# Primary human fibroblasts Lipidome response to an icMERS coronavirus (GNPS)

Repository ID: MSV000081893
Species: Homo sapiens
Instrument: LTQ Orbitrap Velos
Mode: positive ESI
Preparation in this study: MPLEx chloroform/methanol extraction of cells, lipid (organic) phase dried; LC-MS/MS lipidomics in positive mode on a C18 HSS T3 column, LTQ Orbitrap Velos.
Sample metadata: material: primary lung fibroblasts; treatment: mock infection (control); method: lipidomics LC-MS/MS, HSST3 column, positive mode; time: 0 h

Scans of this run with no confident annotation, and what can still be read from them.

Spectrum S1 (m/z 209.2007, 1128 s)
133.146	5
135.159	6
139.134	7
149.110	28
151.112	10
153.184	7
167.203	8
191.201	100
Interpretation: Ion formula probably C13H25N2+. This scan alone may not settle the call. Some main peaks are unassigned, so the spectrum may be mixed.

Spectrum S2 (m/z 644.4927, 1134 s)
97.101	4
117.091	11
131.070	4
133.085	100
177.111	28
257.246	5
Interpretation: Tentatively CCCCCCCCCCCCOCCOCCOCCOCCOCCOCCOCCOCCOCCOCCO or a related isomer (C32H66O11, [M+NH4]+). Estimated probability 0.53.
Possible structures for C32H66O11 [M+NH4]+ (probability): CCCCCCCCCCCCOCCOCCOCCOCCOCCOCCOCCOCCOCCOCCO, p=0.40 | not listed, p=0.60

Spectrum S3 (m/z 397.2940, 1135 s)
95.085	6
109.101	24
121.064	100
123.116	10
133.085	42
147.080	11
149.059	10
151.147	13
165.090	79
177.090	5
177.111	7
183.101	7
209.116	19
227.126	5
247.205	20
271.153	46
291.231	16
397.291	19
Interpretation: Tentatively nonoxynol 4, CCCCCCCCCc1ccc(OCCOCCOCCOCCO)cc1 or a related isomer (C23H40O5, [M+H]+). Estimated probability 0.51.

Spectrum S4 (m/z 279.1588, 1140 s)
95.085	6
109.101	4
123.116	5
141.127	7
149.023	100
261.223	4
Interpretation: C16H23O4+; most likely C16H22O4 as [M+H]+. No structure assigned. Estimated probability 0.96.
Possible structures for C16H22O4 [M+H]+ (probability): Dibutyl phthalate, CCCCOC(=O)c1ccccc1C(=O)OCCCC, p=0.30 | Diisobutyl phthalate, CC(C)COC(=O)c1ccccc1C(=O)OCC(C)C, p=0.07 | MEHP, CCCCC(CC)COC(=O)c1ccccc1C(=O)O, p=0.05 | not listed, p=0.58

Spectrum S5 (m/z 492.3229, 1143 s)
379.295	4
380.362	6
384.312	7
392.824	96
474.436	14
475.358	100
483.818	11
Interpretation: Ion formula probably C28H47NO4P+. This ion alone may not settle the call. Some main peaks are unassigned, so the spectrum may be mixed.

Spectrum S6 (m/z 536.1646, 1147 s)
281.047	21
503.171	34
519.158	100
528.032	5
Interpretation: Likely siloxane background ion. This scan alone may not settle the call. Estimated probability 0.93.

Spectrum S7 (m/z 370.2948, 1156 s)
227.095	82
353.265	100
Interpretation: Ion formula probably C21H40NO4+. Estimated probability 0.71.

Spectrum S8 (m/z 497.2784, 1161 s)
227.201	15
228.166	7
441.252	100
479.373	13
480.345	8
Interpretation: C28H43NaO4P+; most likely C28H43O4P as [M+Na]+. No structure assigned. Class: Organic phosphoric acids and derivatives. This ion alone may not settle the call. Estimated probability 0.86.

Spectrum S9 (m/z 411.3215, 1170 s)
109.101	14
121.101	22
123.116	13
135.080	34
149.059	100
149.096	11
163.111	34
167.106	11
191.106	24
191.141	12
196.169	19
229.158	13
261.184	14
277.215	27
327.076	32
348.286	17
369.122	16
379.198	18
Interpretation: Ranked ion formulas (unconfirmed): C26H44NaO2+ 0.11. Small ions: 123.116 C9H15+, 121.101 C9H13+, 109.101 C8H13+.

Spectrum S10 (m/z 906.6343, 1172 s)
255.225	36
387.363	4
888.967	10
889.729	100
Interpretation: Ion formula probably C44H92NO17+. This scan alone may not settle the call. Some main peaks are unassigned, so the spectrum may be mixed.

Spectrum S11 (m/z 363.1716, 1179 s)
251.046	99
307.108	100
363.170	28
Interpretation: Ion formula probably C20H28O4P+. Estimated probability 0.54.
Possible structures for C20H27O4P [M+H]+ (probability): bis(4-tert-butylphenyl) hydrogen phosphate, CC(C)(C)c1ccc(OP(=O)(O)Oc2ccc(C(C)(C)C)cc2)cc1, p=0.23 | bis(2-tert-butylphenyl) hydrogen phosphate, CC(C)(C)c1ccccc1OP(=O)(O)Oc1ccccc1C(C)(C)C, p=0.08 | not listed, p=0.69

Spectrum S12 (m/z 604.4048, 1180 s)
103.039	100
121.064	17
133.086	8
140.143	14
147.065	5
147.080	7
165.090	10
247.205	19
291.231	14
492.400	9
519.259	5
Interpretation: Tentatively CCCCCCCCCc1ccc(OCCOCCOCCOCCOCCOCCOCCOCC(=O)O)cc1 or a related isomer (C31H54O10, [M+NH4]+). Estimated probability 0.52.
Possible structures for C31H54O10 [M+NH4]+ (probability): CCCCCCCCCc1ccc(OCCOCCOCCOCCOCCOCCOCCOCC(=O)O)cc1, p=0.37 | CCC(C)CCC(CC)c1ccc(OCCOCCOCCOCCOCCOCCOCCOCC(=O)O)cc1, p=0.06 | not listed, p=0.57

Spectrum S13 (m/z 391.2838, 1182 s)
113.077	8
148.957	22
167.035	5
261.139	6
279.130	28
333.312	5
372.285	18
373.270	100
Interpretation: C24H39O4+; most likely C24H38O4 as [M+H]+. No structure assigned.

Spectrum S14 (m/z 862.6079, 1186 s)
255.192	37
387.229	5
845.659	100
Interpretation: Ion formula probably C42H88NO16+. This scan alone may not settle the call. Some main peaks are unassigned, so the spectrum may be mixed.

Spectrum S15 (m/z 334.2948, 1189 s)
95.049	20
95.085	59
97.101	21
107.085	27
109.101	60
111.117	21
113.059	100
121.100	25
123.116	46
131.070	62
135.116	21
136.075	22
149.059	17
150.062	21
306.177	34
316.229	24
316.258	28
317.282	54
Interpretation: Ranked ion formulas (unconfirmed): C18H40NO4+ 0.43. Small ions: 123.116 C9H15+, 121.100 C9H13+, 109.101 C8H13+, 107.085 C8H11+, 95.085 C7H11+.

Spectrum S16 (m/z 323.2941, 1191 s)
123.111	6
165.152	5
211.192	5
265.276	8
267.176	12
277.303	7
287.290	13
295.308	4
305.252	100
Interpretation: Ion formula probably C21H39O2+. This scan alone may not settle the call. Some main peaks are unassigned, so the spectrum may be mixed.

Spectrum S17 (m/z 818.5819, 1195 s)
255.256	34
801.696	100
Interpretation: Composition C40H84NO15+; not identified further. This scan alone may not settle the call. Some main peaks are unassigned, so the spectrum may be mixed.

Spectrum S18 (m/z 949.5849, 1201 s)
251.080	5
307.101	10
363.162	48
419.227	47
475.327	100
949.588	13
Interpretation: Ion formula probably C56H87O8P2+. This scan alone may not settle the call. Estimated probability 0.74.
Possible structures for C28H43O4P [2M+H]+ (probability): bis(2,4-ditert-butylphenyl) hydrogen phosphate, CC(C)(C)c1ccc(OP(=O)(O)Oc2ccc(C(C)(C)C)cc2C(C)(C)C)c(C(C)(C)C)c1, p=0.29 | bis(2,6-ditert-butylphenyl) hydrogen phosphate, CC(C)(C)c1cccc(C(C)(C)C)c1OP(=O)(O)Oc1c(C(C)(C)C)cccc1C(C)(C)C, p=0.03 | not listed, p=0.68

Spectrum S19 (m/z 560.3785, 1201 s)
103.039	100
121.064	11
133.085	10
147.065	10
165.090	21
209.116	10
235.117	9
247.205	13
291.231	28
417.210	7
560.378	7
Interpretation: Tentatively CCCCCCCCCc1ccc(OCCOCCOCCOCCOCCOCCOCC(=O)O)cc1 or a related isomer (C29H50O9, [M+NH4]+). Estimated probability 0.50.
Possible structures for C29H50O9 [M+NH4]+ (probability): CCCCCCCCCc1ccc(OCCOCCOCCOCCOCCOCCOCC(=O)O)cc1, p=0.10 | CCC(C)CCC(CC)c1ccc(OCCOCCOCCOCCOCCOCCOCC(=O)O)cc1, p=0.06 | not listed, p=0.84

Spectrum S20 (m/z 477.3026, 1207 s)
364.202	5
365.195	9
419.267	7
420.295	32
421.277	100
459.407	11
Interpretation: Ion formula probably C28H44O4P+. What was isolated is the M+2 isotope of that ion.

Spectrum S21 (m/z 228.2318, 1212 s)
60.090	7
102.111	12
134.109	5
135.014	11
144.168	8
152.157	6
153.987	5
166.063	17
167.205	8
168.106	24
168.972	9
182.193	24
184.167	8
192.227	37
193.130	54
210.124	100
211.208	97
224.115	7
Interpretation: Ion formula probably C14H30NO+.

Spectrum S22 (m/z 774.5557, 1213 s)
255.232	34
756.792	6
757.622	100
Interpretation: Composition C38H80NO14+; not identified further. This scan alone may not settle the call. Some main peaks are unassigned, so the spectrum may be mixed.

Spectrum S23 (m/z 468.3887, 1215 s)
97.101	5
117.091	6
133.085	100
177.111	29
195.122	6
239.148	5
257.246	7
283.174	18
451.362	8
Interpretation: Tentatively Hexaethylene glycol monododecyl ether, CCCCCCCCCCCCOCCOCCOCCOCCOCCOCCO or a related isomer (C24H50O7, [M+NH4]+). Estimated probability 0.52.
Possible structures for C24H50O7 [M+NH4]+ (probability): Hexaethylene glycol monododecyl ether, CCCCCCCCCCCCOCCOCCOCCOCCOCCOCCO, p=0.34 | not listed, p=0.66

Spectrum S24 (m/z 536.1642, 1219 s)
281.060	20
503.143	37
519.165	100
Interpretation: Likely siloxane background ion. This scan alone may not settle the call. Estimated probability 0.93.

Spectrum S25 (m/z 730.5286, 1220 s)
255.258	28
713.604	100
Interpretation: Composition C36H76NO13+; not identified further. This scan alone may not settle the call. Some main peaks are unassigned, so the spectrum may be mixed.
